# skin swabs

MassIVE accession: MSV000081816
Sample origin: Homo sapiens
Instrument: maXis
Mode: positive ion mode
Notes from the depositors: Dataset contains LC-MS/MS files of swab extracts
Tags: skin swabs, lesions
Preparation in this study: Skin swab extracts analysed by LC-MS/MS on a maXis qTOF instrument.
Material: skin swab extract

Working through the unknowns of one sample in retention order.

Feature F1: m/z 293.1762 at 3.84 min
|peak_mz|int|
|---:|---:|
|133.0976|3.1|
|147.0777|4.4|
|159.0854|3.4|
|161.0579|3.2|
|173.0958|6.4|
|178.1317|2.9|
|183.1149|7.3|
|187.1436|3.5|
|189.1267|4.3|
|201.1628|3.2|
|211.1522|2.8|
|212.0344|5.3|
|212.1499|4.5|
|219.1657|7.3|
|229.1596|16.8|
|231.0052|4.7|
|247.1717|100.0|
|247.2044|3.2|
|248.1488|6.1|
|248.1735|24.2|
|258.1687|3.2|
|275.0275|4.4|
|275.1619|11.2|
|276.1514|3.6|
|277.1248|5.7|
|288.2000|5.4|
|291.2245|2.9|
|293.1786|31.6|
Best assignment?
Tentative composition C17H25O4+. Estimated probability 0.57.
Peak assignments: 275.1619 C17H23O3+ (H2O lost) | 247.1717 C16H23O2+ (CH2O2 lost) | 229.1596 C16H21O+ (CH2O2 + H2O lost) | 189.1267 C13H17O+ (C4H8O3 lost) | 183.1149 C14H15+ (C3H10O4 lost) | 173.0958 C12H13O+ (C5H12O3 lost)

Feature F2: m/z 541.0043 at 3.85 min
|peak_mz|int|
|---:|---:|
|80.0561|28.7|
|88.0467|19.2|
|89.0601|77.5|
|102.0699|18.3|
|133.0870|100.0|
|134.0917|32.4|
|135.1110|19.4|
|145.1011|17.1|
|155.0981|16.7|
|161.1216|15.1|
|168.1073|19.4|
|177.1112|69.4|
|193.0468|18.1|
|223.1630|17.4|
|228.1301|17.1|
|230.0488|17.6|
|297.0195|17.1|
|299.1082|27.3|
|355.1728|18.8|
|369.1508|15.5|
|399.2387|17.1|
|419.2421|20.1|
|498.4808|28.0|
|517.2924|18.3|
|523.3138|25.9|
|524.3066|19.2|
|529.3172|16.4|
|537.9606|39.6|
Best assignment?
Fragments with one fitting formula: 135.1110 C5H15N2O2+, 89.0601 C4H9O2+.

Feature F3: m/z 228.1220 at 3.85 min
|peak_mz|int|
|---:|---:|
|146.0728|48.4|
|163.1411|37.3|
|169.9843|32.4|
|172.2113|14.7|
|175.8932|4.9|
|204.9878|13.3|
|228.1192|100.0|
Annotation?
Tentative composition C9H19NNaO4+. Another ion of the same compound would help confirm this. Some main peaks are unassigned, so the spectrum may be mixed.

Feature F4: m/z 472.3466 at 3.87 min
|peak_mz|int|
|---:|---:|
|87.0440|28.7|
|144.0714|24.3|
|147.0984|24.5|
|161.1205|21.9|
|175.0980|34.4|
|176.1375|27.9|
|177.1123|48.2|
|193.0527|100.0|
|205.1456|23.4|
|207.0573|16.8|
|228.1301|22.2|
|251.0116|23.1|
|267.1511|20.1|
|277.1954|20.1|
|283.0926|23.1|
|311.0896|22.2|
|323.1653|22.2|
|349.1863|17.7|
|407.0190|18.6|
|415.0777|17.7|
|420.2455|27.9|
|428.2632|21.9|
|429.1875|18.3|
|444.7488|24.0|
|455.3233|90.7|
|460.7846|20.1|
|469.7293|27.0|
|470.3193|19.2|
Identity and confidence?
Mass differences fit NH3 to 455.3233. Fragments with one fitting formula: 87.0440 C4H7O2+.

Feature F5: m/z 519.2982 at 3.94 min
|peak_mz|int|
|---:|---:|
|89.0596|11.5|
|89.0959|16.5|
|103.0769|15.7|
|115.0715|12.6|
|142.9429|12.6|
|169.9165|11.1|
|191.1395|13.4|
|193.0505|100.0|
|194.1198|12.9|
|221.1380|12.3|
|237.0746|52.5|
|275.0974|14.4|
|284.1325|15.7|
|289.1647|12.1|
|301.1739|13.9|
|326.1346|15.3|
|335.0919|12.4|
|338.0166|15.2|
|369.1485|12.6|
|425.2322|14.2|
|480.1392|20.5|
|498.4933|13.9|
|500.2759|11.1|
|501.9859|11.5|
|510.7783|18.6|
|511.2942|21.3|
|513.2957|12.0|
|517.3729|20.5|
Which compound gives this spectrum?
Fragments with one fitting formula: 103.0769 C5H11O2+, 89.0959 C5H13O+, 89.0596 C4H9O2+.

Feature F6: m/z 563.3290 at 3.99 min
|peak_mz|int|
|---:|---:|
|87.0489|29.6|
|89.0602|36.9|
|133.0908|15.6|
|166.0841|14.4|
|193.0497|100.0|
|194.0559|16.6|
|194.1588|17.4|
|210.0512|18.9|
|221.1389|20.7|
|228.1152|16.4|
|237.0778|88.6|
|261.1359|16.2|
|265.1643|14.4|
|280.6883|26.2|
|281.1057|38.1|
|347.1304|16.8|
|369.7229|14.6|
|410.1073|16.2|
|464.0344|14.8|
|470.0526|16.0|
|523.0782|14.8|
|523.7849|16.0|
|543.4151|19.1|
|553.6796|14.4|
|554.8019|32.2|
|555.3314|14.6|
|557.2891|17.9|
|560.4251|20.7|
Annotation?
Tentative composition C24H51O14+. A better scan would help confirm this. Some main peaks are unassigned, so the spectrum may be mixed.

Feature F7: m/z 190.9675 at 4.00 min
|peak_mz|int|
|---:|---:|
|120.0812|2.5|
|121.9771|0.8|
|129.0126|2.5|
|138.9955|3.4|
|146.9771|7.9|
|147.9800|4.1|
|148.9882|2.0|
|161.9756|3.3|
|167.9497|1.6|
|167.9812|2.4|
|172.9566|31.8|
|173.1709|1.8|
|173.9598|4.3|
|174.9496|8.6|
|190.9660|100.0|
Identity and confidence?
Ion C7H5Cl2O2+, likely [M+H]+ of C7H4Cl2O2; structure open. A better scan would help confirm this. Estimated probability 0.93.
Peak assignments: 190.9660 C7H5Cl2O2+ (precursor) | 172.9566 C7H3Cl2O+ (H2O lost) | 146.9771 C6H5Cl2+ (CO2 lost) | 138.9955 C7H4ClO+ (HClO lost)
Chance of each structure for C7H4Cl2O2 [M+H]+: 28% 2,4-Dichlorobenzoic acid, O=C(O)c1ccc(Cl)cc1Cl | 11% 2,6-dichlorobenzoic acid, O=C(O)c1c(Cl)cccc1Cl | 5% 2,5-dichlorobenzoic acid, O=C(O)c1cc(Cl)ccc1Cl | 56% other

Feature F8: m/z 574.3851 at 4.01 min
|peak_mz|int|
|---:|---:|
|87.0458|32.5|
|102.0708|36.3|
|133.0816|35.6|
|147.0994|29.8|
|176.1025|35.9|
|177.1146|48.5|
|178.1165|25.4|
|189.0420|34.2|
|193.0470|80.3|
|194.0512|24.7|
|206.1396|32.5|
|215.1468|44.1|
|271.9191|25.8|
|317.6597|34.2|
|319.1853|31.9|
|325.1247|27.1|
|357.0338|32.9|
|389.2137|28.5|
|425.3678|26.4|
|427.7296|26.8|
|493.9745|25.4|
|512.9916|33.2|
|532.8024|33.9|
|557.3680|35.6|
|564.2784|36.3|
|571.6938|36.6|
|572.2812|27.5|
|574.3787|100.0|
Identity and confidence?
Fragments with one fitting formula: 87.0458 C4H7O2+.

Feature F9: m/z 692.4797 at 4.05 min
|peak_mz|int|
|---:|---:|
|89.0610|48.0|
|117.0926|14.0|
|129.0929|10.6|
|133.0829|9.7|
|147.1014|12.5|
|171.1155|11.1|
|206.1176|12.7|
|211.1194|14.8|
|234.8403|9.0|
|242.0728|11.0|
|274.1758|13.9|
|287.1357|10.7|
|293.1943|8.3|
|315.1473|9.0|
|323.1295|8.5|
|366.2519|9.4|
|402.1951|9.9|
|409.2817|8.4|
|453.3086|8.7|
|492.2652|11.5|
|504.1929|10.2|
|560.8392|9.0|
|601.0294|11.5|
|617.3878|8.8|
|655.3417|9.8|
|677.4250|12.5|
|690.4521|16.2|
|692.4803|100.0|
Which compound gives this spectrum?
Fragments with one fitting formula: 117.0926 C6H13O2+, 89.0610 C4H9O2+.

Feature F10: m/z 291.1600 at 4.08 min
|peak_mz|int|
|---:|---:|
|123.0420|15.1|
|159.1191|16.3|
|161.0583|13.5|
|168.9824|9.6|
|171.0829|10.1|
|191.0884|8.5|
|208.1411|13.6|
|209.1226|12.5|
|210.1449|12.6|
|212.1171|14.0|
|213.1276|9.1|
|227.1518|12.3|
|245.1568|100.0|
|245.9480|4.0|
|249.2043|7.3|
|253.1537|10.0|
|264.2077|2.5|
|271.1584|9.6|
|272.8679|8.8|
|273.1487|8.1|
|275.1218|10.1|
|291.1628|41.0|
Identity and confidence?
Tentative composition C17H23O4+. A better scan would help confirm this.

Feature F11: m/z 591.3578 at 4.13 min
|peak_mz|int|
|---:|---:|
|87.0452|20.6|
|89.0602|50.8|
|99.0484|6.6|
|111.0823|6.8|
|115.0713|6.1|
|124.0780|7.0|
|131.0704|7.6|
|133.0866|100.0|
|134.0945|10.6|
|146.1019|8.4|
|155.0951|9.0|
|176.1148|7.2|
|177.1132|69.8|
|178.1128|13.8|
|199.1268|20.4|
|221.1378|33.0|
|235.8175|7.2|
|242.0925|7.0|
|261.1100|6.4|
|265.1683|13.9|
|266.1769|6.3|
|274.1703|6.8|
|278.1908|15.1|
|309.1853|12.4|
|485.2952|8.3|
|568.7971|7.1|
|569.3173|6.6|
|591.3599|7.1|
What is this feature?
[M+H]+ of C26H54O14, probably HO-PEG13-OH, OCCOCCOCCOCCOCCOCCOCCOCCOCCOCCOCCOCCOCCO. Class: Organooxygen compounds. Estimated probability 0.85.
Peak assignments: 591.3599 C26H55O14+ (precursor) | 485.2952 C22H45O11+ from *CCOCCOCCOCCOCCOCCOCCOCCOCCOCCOCCO | 309.1853 C21H25O2+ | 261.1100 C15H17O4+ | 221.1378 C10H21O5+ from *CCOCCOCCOCCOCCO | 177.1132 C8H17O4+ from *CCOCCOCCOCCO | 133.0866 C6H13O3+ from *CCOCCOCCO | 131.0704 C6H11O3+ | 89.0602 C4H9O2+ from *CCOCCO | 87.0452 C4H7O2+
Chance of each structure for C26H54O14 [M+H]+: 85% HO-PEG13-OH, OCCOCCOCCOCCOCCOCCOCCOCCOCCOCCOCCOCCOCCO | 15% other

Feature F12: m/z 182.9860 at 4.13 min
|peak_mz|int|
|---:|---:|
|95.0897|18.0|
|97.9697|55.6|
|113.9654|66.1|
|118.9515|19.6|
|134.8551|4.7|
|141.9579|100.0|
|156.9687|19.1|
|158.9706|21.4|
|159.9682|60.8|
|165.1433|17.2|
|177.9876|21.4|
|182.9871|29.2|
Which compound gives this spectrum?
Reads as inorganic or metal-containing ion. Estimated probability 0.80.

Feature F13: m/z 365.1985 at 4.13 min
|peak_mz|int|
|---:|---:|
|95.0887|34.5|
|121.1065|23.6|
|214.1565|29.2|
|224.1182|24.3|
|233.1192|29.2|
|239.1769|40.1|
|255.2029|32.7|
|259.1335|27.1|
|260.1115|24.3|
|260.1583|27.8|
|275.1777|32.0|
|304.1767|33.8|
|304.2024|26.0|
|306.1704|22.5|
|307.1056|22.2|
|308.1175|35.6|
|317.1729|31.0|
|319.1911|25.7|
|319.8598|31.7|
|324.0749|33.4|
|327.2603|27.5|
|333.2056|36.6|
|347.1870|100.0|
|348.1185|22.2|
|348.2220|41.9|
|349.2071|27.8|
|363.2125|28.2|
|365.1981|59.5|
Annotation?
Tentative composition C20H29O6+. A better scan would help confirm this. Some main peaks are unassigned, so the spectrum may be mixed.

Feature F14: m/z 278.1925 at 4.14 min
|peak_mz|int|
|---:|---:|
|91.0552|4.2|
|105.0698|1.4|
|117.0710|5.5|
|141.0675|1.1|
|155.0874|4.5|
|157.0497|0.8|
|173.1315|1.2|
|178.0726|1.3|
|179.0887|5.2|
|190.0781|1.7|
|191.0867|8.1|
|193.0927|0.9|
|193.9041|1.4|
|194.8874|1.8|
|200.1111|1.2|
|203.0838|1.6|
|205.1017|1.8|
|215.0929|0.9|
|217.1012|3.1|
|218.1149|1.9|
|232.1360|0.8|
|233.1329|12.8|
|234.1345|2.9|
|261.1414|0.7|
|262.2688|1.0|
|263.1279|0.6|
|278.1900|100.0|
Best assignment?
Ion formula C20H24N+; adduct and structure open. Class: Dibenzocycloheptenes. A better scan would help confirm this. Estimated probability 0.92.
Peak assignments: 278.1900 C20H24N+ (precursor) | 233.1329 C18H17+ (C2H7N lost) | 205.1017 C16H13+ (C4H11N lost) | 191.0867 C15H11+ (C5H13N lost) | 173.1315 C13H17+ (C7H7N lost) | 117.0710 C9H9+ (C11H15N lost) | 105.0698 C8H9+ (C12H15N lost) | 91.0552 C7H7+ (C13H17N lost)

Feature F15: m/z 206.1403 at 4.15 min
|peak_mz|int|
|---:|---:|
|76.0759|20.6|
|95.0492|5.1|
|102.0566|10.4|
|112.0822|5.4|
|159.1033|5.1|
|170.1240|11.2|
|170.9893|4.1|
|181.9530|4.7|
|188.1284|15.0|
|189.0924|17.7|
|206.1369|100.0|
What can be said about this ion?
Tentatively Dexpanthenol, CC(C)(CO)C(O)C(=O)NCCCO (C9H19NO4, [M+H]+). Estimated probability 0.56.
Peak assignments: 206.1369 C9H20NO4+ (precursor) | 188.1284 C9H18NO3+ (H2O lost) | 102.0566 C4H8NO2+ (C5H12O2 lost) | 95.0492 C6H7O+ (C3H13NO3 lost) | 76.0759 C3H10NO+ (C6H10O3 lost)
Chance of each structure for C9H19NO4 [M+H]+: 56% Dexpanthenol, CC(C)(CO)C(O)C(=O)NCCCO | 44% other
